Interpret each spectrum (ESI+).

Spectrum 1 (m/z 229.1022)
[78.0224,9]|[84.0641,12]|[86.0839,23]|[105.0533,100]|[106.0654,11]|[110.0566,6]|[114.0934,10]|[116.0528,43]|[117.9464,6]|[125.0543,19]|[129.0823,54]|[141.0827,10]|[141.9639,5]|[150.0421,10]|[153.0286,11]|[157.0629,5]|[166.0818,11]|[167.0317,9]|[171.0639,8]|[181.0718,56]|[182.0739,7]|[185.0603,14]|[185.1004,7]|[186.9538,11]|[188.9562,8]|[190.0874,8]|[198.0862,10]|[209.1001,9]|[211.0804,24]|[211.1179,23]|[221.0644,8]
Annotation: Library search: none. No formula scored well. Low-mass fragments fit 106.0654 C7H8N+, 105.0533 C4H9O3+. Elutes at 494 s.

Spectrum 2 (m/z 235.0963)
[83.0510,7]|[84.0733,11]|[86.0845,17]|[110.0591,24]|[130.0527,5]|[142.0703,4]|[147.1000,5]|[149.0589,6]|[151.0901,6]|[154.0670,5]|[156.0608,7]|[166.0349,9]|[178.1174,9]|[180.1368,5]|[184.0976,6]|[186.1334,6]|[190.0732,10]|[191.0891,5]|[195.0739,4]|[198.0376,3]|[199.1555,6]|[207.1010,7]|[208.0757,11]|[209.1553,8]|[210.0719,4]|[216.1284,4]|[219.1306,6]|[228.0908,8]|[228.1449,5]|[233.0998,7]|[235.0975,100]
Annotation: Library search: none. No formula scored well. Precursor loses CO to 207.1010, CH3NO to 190.0732. Elutes at 537 s.

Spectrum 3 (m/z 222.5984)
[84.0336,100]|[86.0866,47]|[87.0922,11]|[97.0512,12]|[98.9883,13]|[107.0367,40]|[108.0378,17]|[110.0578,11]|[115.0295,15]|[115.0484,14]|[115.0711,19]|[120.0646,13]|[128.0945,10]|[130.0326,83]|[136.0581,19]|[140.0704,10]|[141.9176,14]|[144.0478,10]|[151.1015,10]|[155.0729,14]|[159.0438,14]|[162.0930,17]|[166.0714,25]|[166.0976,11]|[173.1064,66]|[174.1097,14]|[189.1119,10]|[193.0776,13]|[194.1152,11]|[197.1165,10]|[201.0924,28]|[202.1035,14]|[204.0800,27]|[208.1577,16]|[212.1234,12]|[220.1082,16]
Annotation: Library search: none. No formula scored well. Elutes at 506 s.

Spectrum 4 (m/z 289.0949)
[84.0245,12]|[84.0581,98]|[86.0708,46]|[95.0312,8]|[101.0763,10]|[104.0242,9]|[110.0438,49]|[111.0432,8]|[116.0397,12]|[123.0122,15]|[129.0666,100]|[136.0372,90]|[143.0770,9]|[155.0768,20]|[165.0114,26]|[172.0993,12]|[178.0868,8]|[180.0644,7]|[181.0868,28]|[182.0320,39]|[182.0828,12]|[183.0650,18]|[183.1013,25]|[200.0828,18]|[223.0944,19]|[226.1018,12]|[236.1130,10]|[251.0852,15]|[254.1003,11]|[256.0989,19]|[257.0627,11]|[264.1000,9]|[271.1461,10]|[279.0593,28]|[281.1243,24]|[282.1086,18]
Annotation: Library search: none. Formula candidates: C11H18N2O5P+ (score 0.12, explains 72%). Elutes at 362 s.

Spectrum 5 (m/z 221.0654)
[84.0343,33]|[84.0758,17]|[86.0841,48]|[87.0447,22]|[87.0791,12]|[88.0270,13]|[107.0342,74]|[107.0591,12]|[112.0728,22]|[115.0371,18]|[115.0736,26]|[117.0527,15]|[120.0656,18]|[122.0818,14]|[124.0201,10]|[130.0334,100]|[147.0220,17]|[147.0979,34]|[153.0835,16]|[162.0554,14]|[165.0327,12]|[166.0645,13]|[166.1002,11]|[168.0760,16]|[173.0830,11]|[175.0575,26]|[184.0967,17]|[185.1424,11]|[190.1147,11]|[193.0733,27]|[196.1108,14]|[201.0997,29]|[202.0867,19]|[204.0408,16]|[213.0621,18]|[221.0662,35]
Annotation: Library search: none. No formula scored well. Low-mass fragments fit 117.0527 C5H9O3+, 87.0447 C4H7O2+. Elutes at 512 s.

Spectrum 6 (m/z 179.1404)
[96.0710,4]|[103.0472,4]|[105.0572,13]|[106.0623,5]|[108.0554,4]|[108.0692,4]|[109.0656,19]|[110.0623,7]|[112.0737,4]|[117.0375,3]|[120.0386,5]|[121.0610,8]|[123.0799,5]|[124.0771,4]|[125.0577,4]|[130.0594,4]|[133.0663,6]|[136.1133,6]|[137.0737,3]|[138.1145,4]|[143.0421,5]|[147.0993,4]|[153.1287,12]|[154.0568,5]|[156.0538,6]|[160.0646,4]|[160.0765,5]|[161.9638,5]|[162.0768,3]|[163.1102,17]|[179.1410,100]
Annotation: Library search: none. No formula scored well. Elutes at 550 s.

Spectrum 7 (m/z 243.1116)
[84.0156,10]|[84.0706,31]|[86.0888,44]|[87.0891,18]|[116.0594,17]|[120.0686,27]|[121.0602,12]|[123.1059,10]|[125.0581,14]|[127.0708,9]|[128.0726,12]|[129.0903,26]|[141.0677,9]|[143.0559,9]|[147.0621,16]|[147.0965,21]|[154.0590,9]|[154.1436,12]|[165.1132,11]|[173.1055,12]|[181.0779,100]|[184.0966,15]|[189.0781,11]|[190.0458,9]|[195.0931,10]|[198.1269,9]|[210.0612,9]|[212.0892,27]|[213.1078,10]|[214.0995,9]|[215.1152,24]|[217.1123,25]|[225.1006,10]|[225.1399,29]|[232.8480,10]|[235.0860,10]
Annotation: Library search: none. No formula scored well. Precursor loses CO to 215.1152, 3 H2O to 189.0781. Elutes at 530 s.

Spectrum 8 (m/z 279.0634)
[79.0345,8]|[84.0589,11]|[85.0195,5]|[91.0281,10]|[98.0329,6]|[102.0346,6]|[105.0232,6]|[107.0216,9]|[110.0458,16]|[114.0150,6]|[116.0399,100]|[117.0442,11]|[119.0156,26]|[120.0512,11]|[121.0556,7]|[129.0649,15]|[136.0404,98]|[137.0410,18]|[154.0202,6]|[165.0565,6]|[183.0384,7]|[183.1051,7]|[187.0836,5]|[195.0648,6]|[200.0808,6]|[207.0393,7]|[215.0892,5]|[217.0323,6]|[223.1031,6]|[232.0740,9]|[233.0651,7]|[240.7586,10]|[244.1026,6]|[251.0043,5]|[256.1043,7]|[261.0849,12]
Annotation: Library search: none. Formula candidates: C10H13F2N2O3S+ (score 0.08, explains 73%). Elutes at 373 s.

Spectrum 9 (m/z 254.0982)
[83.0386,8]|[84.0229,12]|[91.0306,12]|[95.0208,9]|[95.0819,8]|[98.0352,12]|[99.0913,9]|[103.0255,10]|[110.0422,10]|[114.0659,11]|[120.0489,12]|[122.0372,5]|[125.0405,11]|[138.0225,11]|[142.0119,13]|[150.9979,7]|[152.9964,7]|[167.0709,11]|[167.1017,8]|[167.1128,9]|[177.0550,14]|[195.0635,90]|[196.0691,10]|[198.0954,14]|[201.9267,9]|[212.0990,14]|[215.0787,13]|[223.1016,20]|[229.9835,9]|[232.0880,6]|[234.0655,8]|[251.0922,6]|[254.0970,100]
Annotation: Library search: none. No formula scored well. Low-mass fragments fit 142.0119 C5H4NO4+. Elutes at 378 s.

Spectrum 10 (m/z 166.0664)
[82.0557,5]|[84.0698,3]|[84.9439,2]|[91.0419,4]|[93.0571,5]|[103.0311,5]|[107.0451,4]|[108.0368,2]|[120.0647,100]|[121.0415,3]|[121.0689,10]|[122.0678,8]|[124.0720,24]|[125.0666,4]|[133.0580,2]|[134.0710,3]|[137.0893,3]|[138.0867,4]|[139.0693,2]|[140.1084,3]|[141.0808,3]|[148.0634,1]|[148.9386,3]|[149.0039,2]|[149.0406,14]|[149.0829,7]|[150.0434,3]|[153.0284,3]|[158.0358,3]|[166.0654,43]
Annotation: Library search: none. No formula scored well. Precursor loses NH3 to 149.0406. Elutes at 508 s.

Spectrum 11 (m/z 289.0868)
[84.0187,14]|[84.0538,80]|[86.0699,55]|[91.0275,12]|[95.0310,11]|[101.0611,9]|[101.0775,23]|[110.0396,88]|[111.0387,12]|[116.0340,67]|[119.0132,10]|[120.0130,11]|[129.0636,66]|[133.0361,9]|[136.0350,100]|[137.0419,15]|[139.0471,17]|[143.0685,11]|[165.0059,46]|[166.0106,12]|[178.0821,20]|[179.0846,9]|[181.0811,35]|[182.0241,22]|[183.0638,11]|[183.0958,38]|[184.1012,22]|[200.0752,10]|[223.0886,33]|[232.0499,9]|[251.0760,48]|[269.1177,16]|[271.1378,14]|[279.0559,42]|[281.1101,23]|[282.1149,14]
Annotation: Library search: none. No formula scored well. Low-mass fragments fit 116.0340 C4H6NO3+, 101.0611 C5H9O2+, 84.0538 C3H6N3+. Elutes at 337 s.

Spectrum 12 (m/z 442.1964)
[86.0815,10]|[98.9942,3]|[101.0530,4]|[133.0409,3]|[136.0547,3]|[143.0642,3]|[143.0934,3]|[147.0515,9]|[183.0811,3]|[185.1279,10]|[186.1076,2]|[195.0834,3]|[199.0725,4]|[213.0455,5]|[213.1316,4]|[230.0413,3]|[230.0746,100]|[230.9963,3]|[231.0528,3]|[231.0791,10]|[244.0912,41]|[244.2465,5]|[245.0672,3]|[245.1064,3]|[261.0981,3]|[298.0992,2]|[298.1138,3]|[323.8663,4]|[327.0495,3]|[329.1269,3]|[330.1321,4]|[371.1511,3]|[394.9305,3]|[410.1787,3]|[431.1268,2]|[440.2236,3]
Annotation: Tentative composition C23H28N3O6+. A better scan would help confirm this. Elutes at 472 s.
Peak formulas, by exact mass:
- 244.0912 C9H14N3O5+
- 230.0746 C8H12N3O5+
- 199.0725 C8H11N2O4+
- 185.1279 C9H17N2O2+

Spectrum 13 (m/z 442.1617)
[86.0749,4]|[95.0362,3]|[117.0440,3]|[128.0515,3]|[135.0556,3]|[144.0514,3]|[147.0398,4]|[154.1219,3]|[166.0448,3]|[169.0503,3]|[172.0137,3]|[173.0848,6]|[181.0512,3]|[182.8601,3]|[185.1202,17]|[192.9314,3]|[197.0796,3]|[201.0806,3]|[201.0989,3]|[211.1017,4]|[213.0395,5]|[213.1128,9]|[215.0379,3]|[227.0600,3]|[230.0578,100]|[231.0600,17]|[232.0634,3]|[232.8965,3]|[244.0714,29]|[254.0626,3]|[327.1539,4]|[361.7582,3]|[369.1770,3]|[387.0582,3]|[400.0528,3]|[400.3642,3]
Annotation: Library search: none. Formula candidates: C22H24N3O7+ (score 0.22, explains 86%). Elutes at 384 s.

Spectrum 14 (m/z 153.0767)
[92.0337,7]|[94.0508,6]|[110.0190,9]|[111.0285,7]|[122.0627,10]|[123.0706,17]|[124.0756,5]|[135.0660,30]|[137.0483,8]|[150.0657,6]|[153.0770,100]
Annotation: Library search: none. No formula scored well. Precursor loses H2O to 135.0660, C3H6 to 111.0285. Elutes at 470 s.

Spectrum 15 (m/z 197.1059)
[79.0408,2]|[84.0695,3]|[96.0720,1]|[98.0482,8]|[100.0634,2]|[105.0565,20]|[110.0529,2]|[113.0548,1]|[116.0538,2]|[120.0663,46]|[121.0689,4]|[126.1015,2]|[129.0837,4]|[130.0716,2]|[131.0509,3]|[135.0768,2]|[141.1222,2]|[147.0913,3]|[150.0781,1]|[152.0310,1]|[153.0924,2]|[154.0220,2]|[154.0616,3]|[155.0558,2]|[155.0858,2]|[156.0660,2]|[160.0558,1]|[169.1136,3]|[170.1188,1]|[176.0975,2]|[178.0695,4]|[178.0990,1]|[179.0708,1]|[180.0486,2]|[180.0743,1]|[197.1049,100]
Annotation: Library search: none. Formula candidates: C13H13N2+ (score 0.33, explains 42%). Elutes at 516 s.

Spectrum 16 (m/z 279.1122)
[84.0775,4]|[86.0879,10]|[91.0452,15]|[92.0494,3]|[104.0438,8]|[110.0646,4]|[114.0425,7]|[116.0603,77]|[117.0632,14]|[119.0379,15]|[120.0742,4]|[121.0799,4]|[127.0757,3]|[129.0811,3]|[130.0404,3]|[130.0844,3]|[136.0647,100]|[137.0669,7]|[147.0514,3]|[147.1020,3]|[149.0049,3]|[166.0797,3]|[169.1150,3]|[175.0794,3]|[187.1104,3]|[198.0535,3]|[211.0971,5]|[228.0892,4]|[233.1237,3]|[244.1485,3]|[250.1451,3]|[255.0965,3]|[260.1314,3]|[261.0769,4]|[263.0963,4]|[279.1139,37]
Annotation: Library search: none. Formula candidates: C9H19N4O4S+ (score 0.08, explains 73%). Elutes at 550 s.

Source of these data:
Study organism: Escherichia coli
Acquired on: maXis 4G
Preparation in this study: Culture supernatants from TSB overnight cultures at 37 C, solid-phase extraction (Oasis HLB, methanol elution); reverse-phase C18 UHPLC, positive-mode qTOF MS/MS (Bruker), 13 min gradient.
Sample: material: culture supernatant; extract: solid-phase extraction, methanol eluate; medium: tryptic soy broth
Data set: AMG Bloom Attack
